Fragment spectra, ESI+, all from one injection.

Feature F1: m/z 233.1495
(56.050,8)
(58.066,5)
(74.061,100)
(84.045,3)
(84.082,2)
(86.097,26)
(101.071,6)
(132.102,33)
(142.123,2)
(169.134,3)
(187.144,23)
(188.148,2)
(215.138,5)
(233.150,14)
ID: Mass differences fit CH2O2 to 187.144. Likely formula C10H20N2O4 ([M+H]+, ion C10H21N2O4+). Class: Carboxylic acids and derivatives. (p = 0.99). RT = 0.5 min.
Chance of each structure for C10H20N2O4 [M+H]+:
0.30 Threonylleucine, CC(C)CC(NC(=O)C(N)C(C)O)C(=O)O
0.10 Thr-Ile, CCC(C)C(NC(=O)C(N)C(C)O)C(=O)O
0.60 something else

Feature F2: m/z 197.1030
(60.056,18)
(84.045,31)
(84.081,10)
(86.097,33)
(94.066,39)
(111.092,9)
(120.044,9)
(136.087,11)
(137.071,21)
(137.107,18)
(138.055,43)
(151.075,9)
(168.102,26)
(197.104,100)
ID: Ion formula probably C8H13N4O2+. (p = 0.75). RT = 0.6 min

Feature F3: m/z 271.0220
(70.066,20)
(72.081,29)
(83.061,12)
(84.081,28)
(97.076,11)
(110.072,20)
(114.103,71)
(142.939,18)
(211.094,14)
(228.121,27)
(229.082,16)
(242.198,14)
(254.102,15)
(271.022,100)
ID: Small ions: 83.061 C4H7N2+, 70.066 C4H8N+. Often a marker: 70.066 (proline immonium); isomers are possible. No formula scored well. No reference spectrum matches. RT = 0.6 min

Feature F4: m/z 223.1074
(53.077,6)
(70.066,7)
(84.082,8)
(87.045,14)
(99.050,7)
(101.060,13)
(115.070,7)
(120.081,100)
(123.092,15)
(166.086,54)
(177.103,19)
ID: Mass differences fit CH2O2 to 177.103. Peaks explained: 166.086 C9H12NO2+, 120.081 C8H10N+. Likely Glycyl-phenylalanine, NCC(=O)NC(Cc1ccccc1)C(=O)O or a close isomer (C11H14N2O3, [M+H]+). Class: Carboxylic acids and derivatives. (p = 0.90). RT = 0.9 min.
Chance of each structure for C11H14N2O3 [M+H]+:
0.90 Glycyl-phenylalanine, NCC(=O)NC(Cc1ccccc1)C(=O)O
0.10 something else

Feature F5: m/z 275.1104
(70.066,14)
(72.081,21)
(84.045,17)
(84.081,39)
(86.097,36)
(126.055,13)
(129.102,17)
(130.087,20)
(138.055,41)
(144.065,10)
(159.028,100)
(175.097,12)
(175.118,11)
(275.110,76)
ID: Small ions: 86.097 C5H12N+, 84.081 C5H10N+, 72.081 C4H10N+. Often a marker: 86.097 (leucine or isoleucine immonium), 84.081 (lysine or pipecolate immonium); isomers are possible. No formula scored well. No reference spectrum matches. RT = 0.5 min

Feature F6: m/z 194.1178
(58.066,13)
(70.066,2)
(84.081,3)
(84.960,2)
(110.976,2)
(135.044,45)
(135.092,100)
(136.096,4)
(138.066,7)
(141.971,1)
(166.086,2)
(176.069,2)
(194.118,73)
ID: Mass differences fit C3H9N to 135.044. Ion formula probably C11H16NO2+. RT = 0.6 min

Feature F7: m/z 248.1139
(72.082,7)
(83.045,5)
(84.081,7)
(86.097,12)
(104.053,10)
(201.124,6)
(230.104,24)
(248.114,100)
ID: Mass differences fit H2O to 230.104, C6H8O6 to 72.082. Small ions: 86.097 C5H12N+, 84.081 C5H10N+, 72.082 C4H10N+. Often a marker: 86.097 (leucine or isoleucine immonium), 84.081 (lysine or pipecolate immonium); isomers are possible. Formula candidates: C11H22NOS2+ (score 0.22, explains 78%). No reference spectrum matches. RT = 0.7 min

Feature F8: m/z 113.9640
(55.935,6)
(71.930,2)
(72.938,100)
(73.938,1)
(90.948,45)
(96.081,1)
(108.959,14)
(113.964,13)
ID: Likely iron adduct ion: FeC2H4NO+. (p = 0.97). RT = 0.9 min

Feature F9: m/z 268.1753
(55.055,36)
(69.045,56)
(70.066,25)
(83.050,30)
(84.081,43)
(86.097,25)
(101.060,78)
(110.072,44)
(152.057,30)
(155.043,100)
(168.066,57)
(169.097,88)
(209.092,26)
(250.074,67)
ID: Ion formula probably C11H26NO6+. This ion alone may not settle the call. RT = 0.5 min

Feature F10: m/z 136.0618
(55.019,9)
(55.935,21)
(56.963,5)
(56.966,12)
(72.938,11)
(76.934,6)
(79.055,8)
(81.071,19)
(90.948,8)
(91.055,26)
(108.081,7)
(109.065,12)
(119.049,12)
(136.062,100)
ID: Ion formula probably C5H6N5+. A better scan would help confirm this. RT = 1.0 min

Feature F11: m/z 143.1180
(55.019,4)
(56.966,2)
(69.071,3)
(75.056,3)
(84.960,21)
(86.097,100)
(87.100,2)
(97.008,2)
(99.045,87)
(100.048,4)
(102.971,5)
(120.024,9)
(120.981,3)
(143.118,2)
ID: Likely formula C7H14N2O ([M+H]+, ion C7H15N2O+). Much of the strong signal is not assigned to this ion. RT = 0.6 min

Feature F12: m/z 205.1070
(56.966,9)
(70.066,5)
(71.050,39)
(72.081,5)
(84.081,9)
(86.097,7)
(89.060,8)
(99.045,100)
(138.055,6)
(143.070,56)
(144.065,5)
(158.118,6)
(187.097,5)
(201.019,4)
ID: Small ions: 143.070 C7H11O3+, 99.045 C5H7O2+, 71.050 C4H7O+. Formula candidates: C9H17O5+ (score 0.95, explains 49%). If right, neutral C9H16O5, [M+H]+. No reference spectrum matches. RT = 0.5 min

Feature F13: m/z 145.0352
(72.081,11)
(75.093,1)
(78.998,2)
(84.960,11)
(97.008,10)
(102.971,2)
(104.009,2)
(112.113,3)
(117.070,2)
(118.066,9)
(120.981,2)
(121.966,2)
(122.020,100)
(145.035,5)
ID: No formula scored well. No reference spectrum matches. RT = 0.9 min

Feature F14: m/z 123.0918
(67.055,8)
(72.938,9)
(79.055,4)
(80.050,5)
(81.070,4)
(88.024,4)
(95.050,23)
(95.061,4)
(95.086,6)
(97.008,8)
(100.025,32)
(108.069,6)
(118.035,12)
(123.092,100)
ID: Mass differences fit C2H4 to 95.061. Ion formula probably C7H11N2+. May be an in-source fragment. RT = 0.6 min

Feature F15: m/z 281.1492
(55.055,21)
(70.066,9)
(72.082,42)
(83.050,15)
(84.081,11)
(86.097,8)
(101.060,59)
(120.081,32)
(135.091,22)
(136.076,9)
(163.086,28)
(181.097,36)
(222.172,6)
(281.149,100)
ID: Mass differences fit C6H10O4 to 135.091. Composition C14H21N2O4+; not identified further. Class: Carboxylic acids and derivatives. A better scan would help confirm this. (p = 0.96). RT = 0.5 min.
Chance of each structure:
0.30 C[N+](C)(C)CC(=O)NC(Cc1ccc(O)cc1)C(=O)O as [M]+
0.08 Val-Tyr, CC(C)C(N)C(=O)NC(Cc1ccc(O)cc1)C(=O)O as [M+H]+
0.62 something else

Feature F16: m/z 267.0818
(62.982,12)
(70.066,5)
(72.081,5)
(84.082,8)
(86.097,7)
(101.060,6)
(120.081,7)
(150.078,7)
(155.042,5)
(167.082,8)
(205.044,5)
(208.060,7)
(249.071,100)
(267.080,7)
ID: Mass differences fit H2O to 249.071. Small ions: 167.082 C8H11N2O2+, 86.097 C5H12N+, 84.082 C5H10N+. No formula scored well. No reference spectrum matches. RT = 0.6 min

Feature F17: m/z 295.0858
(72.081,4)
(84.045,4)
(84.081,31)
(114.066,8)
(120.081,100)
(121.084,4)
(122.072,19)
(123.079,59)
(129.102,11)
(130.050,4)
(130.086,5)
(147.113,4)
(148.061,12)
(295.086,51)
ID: Ion formula probably C12H15N4O3S+. (p = 0.72). RT = 0.5 min.
Chance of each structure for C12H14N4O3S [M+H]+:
0.13 Cc1ncc(Cn2c(C)c(CC(=O)O)sc2=O)c(N)n1 (in silico)
0.87 something else

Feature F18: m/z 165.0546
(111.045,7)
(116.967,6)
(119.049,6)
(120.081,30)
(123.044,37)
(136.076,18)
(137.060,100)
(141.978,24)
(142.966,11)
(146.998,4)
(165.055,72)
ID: Mass differences fit CO to 137.060, C2H2O to 123.044. Small ions: 123.044 C7H7O2+, 111.045 C6H7O2+. No formula scored well. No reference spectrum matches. RT = 1.1 min

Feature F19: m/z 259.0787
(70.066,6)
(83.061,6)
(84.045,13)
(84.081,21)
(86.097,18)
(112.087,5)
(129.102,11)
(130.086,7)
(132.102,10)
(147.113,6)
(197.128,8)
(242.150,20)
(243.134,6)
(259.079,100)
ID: Small ions: 112.087 C5H10N3+, 83.061 C4H7N2+. No formula scored well. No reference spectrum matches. RT = 0.5 min

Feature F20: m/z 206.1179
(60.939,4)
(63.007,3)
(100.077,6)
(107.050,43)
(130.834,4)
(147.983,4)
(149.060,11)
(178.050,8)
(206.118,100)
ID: Peaks explained: 149.060 C9H9O2+, 107.050 C7H7O+, 100.077 C5H10NO+. Likely formula C12H15NO2 ([M+H]+, ion C12H16NO2+). (p = 0.72). RT = 0.6 min.
Chance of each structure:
0.43 N-cyclopropyl-3-(4-hydroxyphenyl)propanamide, O=C(CCc1ccc(O)cc1)NC1CC1 as [M+H]+
0.03 O=C(CCc1ccc(O)cc1)NCCCO as [M+H-H2O]+ (in silico)
0.54 something else

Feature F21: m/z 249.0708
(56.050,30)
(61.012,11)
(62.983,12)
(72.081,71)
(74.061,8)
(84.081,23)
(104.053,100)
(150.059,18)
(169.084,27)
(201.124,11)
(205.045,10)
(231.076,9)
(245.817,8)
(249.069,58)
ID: Small ions: 84.081 C5H10N+, 74.061 C3H8NO+. Often a marker: 84.081 (lysine or pipecolate immonium); isomers are possible. No formula scored well. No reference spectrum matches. RT = 0.6 min

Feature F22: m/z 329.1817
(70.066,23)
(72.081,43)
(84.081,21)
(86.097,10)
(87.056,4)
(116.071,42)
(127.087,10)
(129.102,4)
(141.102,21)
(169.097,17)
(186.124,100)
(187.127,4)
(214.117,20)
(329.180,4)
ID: Tentatively Asn-Val-Pro, CC(C)C(NC(=O)C(N)CC(N)=O)C(=O)N1CCCC1C(=O)O or a related isomer (C14H24N4O5, [M+H]+). Class: Carboxylic acids and derivatives. (p = 0.60). RT = 0.5 min.
Chance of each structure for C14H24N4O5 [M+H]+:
0.60 Asn-Val-Pro, CC(C)C(NC(=O)C(N)CC(N)=O)C(=O)N1CCCC1C(=O)O
0.40 something else

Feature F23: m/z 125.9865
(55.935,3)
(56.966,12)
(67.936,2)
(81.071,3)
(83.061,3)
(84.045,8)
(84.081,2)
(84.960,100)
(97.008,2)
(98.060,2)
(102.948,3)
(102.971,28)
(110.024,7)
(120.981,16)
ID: Likely calcium adduct ion: CaC3H4NO2+. (p = 0.65). RT = 0.6 min

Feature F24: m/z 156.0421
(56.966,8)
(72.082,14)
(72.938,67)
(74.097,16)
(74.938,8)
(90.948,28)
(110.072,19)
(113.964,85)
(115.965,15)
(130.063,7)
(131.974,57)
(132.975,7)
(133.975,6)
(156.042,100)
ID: Small ions: 72.082 C4H10N+. No formula scored well. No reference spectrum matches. RT = 0.8 min

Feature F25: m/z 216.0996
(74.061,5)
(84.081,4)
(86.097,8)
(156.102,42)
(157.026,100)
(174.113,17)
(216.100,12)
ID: Mass differences fit C3H9N to 157.026. Likely formula C11H15NO2 ([M+Na]+, ion C11H15NNaO2+). A better scan would help confirm this. (p = 0.74). RT = 1.0 min

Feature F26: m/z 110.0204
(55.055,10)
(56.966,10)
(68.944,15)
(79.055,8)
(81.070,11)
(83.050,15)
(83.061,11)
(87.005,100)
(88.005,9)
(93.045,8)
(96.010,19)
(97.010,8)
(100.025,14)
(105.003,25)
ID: Likely magnesium adduct ion: MgC2H4N3O+. A better scan would help confirm this. (p = 0.89). RT = 0.8 min

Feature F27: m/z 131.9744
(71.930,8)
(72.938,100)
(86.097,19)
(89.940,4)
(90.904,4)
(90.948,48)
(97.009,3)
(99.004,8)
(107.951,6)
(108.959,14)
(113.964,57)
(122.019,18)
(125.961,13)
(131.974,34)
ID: Reads as inorganic or metal-containing ion. (p = 0.80). RT = 1.0 min

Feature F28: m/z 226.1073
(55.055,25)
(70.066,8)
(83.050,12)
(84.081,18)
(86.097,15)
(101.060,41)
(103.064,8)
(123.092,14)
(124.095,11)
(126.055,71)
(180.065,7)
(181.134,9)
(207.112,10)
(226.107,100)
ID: Mass differences fit C2H6O to 180.065. Likely formula C11H15NO4 ([M+H]+, ion C11H16NO4+). (p = 0.88). RT = 0.6 min.
Chance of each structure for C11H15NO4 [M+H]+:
0.09 5-(3-hydroxy-2-methyl-4-oxo-1-pyridinyl)pentanoic acid, Cc1c(O)c(=O)ccn1CCCCC(=O)O
0.05 Cc1cc(O)cc(=O)n1CCCCC(=O)O (in silico)
0.86 something else

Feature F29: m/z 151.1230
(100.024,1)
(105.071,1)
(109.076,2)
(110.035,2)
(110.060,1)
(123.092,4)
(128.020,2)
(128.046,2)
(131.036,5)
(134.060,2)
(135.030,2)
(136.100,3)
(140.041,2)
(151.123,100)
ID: Mass differences fit C2H4 to 123.092, C3H6 to 109.076. Fragment formulas: 123.092 C7H11N2+, 109.076 C6H9N2+. Likely formula C9H14N2 ([M+H]+, ion C9H15N2+). RT = 0.6 min

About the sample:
Organism: Rattus norvegicus
Acquired on: Q Exactive
Preparation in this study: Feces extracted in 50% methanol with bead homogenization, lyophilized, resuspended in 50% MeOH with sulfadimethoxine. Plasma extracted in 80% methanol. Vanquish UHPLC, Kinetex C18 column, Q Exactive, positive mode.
Time: time point 3
Latitude and longitude as deposited: 42.06 N, 87.67 W
Extract: methanol-water methanol-water (1:1)
Sleep: sleep deprivation
Method: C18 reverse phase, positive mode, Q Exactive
Strain: Sprague Dawley
Material: feces
Treatment: control diet
Title: ONR Primary - Stool and Plasma
